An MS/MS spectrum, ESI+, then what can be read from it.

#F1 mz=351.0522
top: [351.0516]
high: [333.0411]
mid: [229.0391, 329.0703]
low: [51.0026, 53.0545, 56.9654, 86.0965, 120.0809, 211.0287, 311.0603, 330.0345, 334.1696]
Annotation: Mass differences fit H2O to 333.0411. Small ions: 120.0809 C8H10N+, 86.0965 C5H12N+. Formula: undetermined. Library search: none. Eluted at 179 s.

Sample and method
Organism: Homo sapiens
Instrument: Q Exactive
Material: saliva
Time: waking
Extract: 80% methanol
Title: SEED - Saliva Dataset
MassIVE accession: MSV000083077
